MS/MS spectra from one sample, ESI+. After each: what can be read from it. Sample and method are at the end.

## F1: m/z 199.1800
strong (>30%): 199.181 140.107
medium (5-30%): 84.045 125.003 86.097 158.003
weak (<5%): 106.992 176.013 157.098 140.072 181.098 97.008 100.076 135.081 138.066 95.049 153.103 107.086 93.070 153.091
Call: Best ion formula, uncertain: C11H23N2O+. This spectrum alone may not be enough to confirm it. Observed at 1.0 min.
Peak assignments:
- 199.181: C11H23N2O+ precursor
- 140.107: C8H14NO+ loss of C3H9N
- 100.076: C5H10NO+ loss of C6H13N
- 86.097: C5H12N+
- 84.045: C4H6NO+

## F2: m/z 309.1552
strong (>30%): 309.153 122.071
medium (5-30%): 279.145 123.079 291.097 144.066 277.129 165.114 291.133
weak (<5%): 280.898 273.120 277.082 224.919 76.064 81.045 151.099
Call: Losses from the precursor: CH2O to 279.145, CH4O to 277.129. Small ions: 165.114 C8H13N4+, 144.066 C6H10NO3+, 122.071 C6H8N3+. Tentative formulas, best first: C14H21N4O4+ 0.13. Observed at 0.7 min.

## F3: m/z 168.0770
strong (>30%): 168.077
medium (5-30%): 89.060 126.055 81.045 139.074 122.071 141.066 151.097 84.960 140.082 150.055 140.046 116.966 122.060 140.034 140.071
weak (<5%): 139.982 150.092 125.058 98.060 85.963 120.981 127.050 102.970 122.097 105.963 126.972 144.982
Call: Likely formula C7H9N3O2 ([M+H]+, ion C7H10N3O2+). Observed at 1.1 min.

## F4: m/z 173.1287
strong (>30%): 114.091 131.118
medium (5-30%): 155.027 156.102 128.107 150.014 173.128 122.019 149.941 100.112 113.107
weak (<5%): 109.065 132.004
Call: The ion is C8H17N2O2+. A better scan would help confirm this. Observed at 1.3 min.
Peak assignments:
- 173.128: C8H17N2O2+ precursor
- 156.102: C8H14NO2+ loss of NH3
- 131.118: C6H15N2O+ loss of C2H2O
- 128.107: C7H14NO+ loss of CH3NO
- 114.091: C6H12NO+ loss of C2H5NO
- 113.107: C6H13N2+ loss of C2H4O2
- 100.112: C6H14N+ loss of C2H3NO2

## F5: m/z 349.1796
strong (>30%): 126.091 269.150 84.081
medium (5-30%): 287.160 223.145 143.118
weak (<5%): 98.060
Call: Tentative formulas, best first: C15H29N2O5S+ 0.64. Top candidate: [M+H]+ of C15H28N2O5S. Under C15H29N2O5S+: assigned ions: 287.160 C13H23N2O5+, 269.150 C13H21N2O4+, 223.145 C12H19N2O2+, 143.118 C7H15N2O+, 126.091 C7H12NO+, 84.081 C5H10N+. Observed at 1.0 min.

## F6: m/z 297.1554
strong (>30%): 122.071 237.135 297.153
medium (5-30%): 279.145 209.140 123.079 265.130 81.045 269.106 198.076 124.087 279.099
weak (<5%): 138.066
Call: Losses from the precursor: H2O to 279.145, C2H4O2 to 237.135. Tentative formulas, best first: C13H21N4O4+ 0.81. Top candidate: [M+H]+ of C13H20N4O4. Under C13H21N4O4+: assigned ions: 279.145 C13H19N4O3+, 265.130 C12H17N4O3+, 237.135 C11H17N4O2+, 209.140 C10H17N4O+, 198.076 C9H12NO4+, 124.087 C6H10N3+, 122.071 C6H8N3+, 81.045 C4H5N2+. Observed at 1.0 min.

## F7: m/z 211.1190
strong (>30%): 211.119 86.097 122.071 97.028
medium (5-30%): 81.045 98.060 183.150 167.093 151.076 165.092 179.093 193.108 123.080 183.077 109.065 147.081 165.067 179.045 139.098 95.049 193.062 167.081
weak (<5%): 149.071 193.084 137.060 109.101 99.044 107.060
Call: The ion is C9H15N4O2+. Class: Diazines. A better scan would help confirm this. Observed at 0.9 min.
Peak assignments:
- 211.119: C9H15N4O2+ precursor
- 193.108: C9H13N4O+ loss of H2O
- 179.093: C8H11N4O+ loss of CH4O
- 167.093: C7H11N4O+ loss of C2H4O
- 167.081: C8H11N2O2+ loss of CH4N2
- 165.067: C8H9N2O2+ loss of CH6N2
- 149.071: C8H9N2O+ loss of CH6N2O
- 139.098: C6H11N4+ loss of C3H4O2
- 122.071: C6H8N3+ loss of C3H7NO2
- 109.065: C7H9O+
- 107.060: C6H7N2+
- 99.044: C5H7O2+
- 98.060: C5H8NO+
- 97.028: C5H5O2+
- 95.049: C6H7O+
- 86.097: C5H12N+
- 81.045: C4H5N2+

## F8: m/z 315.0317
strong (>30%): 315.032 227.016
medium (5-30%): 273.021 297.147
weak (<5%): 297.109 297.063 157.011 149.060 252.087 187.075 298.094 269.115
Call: Losses from the precursor: C2H2O to 273.021. Tentative formulas, best first: C11H12ClN4O3S+ 0.14; C8H15N2O7S2+ 0.09. Observed at 1.5 min.

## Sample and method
Sample origin: Pseudo-nitzschia delicatissima
Acquired on: Q-Exactive
Study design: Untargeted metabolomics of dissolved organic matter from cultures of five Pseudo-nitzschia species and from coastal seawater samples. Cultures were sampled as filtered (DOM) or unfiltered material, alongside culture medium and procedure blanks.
Extract: filtered (DOM)
Material: culture dissolved organic matter
Study: Pseudonitzschia Metabolomes
